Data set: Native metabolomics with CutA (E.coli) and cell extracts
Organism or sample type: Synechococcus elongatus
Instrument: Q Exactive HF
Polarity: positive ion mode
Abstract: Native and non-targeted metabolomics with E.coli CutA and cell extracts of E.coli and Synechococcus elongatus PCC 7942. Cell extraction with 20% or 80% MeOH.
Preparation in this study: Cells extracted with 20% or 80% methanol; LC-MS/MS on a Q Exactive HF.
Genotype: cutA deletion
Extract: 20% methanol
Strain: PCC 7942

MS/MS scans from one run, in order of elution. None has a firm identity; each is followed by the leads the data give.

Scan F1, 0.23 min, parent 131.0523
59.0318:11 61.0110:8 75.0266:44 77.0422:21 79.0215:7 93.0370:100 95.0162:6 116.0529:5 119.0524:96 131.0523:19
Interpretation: Best ion formula, uncertain: C6H11OS+.
Peaks: m/z 131.0523 C6H11OS+ precursor | m/z 93.0370 C3H9OS+ | m/z 79.0215 C2H7OS+ | m/z 77.0422 C3H9S+ | m/z 75.0266 C3H7S+ | m/z 61.0110 C2H5S+

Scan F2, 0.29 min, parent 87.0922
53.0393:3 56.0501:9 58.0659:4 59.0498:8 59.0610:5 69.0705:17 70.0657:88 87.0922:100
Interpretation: Ion C4H11N2+, likely [M+H]+ of C4H10N2; structure open.
Peaks: m/z 87.0922 C4H11N2+ precursor | m/z 70.0657 C4H8N+ | m/z 59.0610 C2H7N2+ | m/z 58.0659 C3H8N+ | m/z 56.0501 C3H6N+

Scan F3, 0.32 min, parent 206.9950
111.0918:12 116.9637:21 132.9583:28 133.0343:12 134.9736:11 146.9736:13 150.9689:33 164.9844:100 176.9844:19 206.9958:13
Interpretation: Likely inorganic or metal-containing ion.

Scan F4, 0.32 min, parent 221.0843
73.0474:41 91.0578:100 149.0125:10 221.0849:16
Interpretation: Likely metal adduct ion.

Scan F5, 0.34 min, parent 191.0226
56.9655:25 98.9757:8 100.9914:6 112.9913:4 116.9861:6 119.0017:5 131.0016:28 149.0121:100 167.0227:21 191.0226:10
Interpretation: Probably not a sample metabolite as such: calcium adduct ion, CaC5H11O5+.

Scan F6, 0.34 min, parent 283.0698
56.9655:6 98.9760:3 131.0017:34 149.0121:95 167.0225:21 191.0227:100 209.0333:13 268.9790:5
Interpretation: Likely metal adduct ion.

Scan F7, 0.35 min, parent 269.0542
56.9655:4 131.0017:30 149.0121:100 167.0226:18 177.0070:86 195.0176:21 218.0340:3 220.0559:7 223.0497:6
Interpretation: Likely metal adduct ion.

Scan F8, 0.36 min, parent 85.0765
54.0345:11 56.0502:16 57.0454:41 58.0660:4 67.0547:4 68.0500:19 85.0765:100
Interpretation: Mass differences fit NH3 to 68.0500, C2H4 to 57.0454, CH5N to 54.0345. Low-mass fragments fit 68.0500 C4H6N+.

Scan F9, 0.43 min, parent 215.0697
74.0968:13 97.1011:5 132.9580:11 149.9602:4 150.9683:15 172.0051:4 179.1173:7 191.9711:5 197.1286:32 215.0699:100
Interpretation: Low-mass fragments fit 74.0968 C4H12N+.

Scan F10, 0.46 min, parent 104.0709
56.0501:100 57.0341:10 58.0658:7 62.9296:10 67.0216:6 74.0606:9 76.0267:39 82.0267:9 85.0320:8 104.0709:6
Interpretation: Best ion formula, uncertain: C4H10NO2+.
Peaks: m/z 104.0709 C4H10NO2+ precursor | m/z 74.0606 C3H8NO+ | m/z 58.0658 C3H8N+ | m/z 57.0341 C3H5O+ | m/z 56.0501 C3H6N+

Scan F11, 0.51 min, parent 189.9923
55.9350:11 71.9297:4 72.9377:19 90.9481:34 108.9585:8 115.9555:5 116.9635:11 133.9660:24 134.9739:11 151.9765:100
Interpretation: Likely inorganic or metal-containing ion.

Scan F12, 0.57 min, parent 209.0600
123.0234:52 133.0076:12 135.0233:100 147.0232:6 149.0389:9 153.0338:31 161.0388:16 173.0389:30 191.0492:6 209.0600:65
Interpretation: Mass differences fit 2 H2O to 173.0389. Tentative formulas, best first: C14H9O2+ (score 0.89, explains 81%).

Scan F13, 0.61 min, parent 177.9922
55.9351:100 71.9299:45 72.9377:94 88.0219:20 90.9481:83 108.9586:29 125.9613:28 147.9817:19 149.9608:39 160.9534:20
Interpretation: Likely inorganic or metal-containing ion.

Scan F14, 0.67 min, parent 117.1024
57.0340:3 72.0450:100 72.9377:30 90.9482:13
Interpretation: Ion C5H13N2O+, likely [M+H]+ of C5H12N2O; structure open.
Peaks: m/z 72.0450 C3H6NO+
Ranked candidates for C5H12N2O [M+H]+: 25% Tetramethylurea, CN(C)C(=O)N(C)C | 3% N-monoacetylalkane-alpha,omega-diamine, CC(=O)NCCCN | 72% other

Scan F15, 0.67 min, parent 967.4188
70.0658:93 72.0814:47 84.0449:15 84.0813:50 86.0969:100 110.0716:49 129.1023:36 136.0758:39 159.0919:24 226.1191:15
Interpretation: Low-mass fragments fit 159.0919 C10H11N2+, 136.0758 C8H10NO+, 129.1023 C6H13N2O+, 110.0716 C5H8N3+, 86.0969 C5H12N+, 84.0813 C5H10N+, 84.0449 C4H6NO+, 72.0814 C4H10N+, 70.0658 C4H8N+.

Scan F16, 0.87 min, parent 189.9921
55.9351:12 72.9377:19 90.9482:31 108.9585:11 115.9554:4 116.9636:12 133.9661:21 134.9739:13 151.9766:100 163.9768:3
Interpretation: Likely inorganic or metal-containing ion.

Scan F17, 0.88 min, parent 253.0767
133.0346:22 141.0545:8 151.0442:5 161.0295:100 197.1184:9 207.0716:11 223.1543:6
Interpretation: Mass differences fit CH2O2 to 207.0716.

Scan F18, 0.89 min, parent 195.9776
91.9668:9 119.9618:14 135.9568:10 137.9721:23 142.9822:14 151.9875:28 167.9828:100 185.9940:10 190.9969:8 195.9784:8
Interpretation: Likely inorganic or metal-containing ion.

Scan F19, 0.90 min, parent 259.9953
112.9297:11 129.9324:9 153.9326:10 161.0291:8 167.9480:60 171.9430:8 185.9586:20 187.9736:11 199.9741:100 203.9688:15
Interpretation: Likely inorganic or metal-containing ion.

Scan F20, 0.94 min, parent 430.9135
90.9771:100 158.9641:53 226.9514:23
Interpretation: Probably not a sample metabolite as such: salt cluster ion, C6H6O12Na7+.

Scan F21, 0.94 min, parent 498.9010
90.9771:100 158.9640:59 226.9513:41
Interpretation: Probably not a sample metabolite as such: salt cluster ion, C7H3O10F6Na6+.

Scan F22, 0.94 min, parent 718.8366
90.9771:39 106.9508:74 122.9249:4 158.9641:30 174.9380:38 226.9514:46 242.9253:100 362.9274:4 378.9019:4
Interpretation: Probably not a sample metabolite as such: salt cluster ion, C10H10O20Na10K+.

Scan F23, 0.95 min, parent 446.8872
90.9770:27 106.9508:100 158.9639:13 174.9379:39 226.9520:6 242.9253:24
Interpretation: Likely inorganic or metal-containing ion.

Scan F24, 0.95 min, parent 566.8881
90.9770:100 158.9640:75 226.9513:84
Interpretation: Likely inorganic or metal-containing ion.

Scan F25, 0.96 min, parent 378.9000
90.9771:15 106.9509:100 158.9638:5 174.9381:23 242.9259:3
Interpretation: Likely inorganic or metal-containing ion.

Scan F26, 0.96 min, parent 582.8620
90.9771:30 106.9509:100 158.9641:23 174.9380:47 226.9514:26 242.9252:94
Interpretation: Likely inorganic or metal-containing ion.

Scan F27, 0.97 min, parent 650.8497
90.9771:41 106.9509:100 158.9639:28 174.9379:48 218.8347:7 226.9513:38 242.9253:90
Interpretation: Likely inorganic or metal-containing ion.

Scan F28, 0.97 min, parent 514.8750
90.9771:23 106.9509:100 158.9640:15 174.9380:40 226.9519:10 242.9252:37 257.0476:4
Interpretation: Likely inorganic or metal-containing ion.

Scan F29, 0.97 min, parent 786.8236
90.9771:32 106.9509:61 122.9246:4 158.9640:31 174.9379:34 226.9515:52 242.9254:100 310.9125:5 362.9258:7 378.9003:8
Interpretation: Probably not a sample metabolite as such: salt cluster ion, C11H7O18F6Na9K+.

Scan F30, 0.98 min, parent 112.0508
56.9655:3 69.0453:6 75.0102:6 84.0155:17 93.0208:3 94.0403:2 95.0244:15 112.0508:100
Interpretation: Ion C4H6N3O+, likely [M+H]+ of C4H5N3O; structure open.

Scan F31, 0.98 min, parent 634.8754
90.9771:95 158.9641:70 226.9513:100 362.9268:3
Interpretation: Likely inorganic or metal-containing ion.

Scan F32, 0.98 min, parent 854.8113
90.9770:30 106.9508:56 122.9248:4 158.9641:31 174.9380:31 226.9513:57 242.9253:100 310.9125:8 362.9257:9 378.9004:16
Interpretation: Probably not a sample metabolite as such: salt cluster ion, C12H12O24Na12K+.

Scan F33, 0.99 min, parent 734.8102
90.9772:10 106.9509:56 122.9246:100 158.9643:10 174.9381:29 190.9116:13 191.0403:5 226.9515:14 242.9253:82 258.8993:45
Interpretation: Probably not a sample metabolite as such: salt cluster ion, C10O10F15Na4K2+.

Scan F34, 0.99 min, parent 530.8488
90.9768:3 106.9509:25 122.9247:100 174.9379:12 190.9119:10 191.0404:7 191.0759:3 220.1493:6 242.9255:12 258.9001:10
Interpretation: Likely inorganic or metal-containing ion.
